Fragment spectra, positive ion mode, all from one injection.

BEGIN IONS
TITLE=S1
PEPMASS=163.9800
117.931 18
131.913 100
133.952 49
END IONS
Reads as inorganic or metal-containing ion. A better scan would help confirm this. tR 1036 s.

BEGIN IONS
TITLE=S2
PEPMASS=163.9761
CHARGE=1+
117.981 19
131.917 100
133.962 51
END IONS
Reads as inorganic or metal-containing ion. A better scan would help confirm this. tR 1034 s.

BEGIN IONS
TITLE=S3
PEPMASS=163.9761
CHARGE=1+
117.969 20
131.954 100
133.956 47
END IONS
Reads as inorganic or metal-containing ion. A better scan would help confirm this. tR 1031 s.

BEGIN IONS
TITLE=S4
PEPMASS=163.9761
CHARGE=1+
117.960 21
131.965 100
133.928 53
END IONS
Likely iron adduct ion: FeC3H8O4+. A better scan would help confirm this. tR 1032 s.

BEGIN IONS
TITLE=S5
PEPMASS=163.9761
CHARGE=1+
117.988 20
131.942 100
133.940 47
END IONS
Reads as inorganic or metal-containing ion. A better scan would help confirm this. tR 1035 s.

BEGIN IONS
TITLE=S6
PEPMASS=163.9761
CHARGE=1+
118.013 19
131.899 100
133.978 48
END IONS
Reads as inorganic or metal-containing ion. A better scan would help confirm this. tR 1029 s.

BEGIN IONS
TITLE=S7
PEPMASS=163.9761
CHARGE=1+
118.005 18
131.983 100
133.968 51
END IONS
Reads as inorganic or metal-containing ion. A better scan would help confirm this. tR 1033 s.

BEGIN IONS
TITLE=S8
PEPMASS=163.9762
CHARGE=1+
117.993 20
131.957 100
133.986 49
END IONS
Reads as inorganic or metal-containing ion. A better scan would help confirm this. tR 1030 s.

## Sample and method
Organism or sample type: Homo sapiens
Mass spectrometer: LTQ Orbitrap Velos (Thermo Scientific)
Study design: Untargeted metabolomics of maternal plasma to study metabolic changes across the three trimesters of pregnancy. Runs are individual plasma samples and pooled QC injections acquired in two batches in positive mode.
Material: maternal plasma
Data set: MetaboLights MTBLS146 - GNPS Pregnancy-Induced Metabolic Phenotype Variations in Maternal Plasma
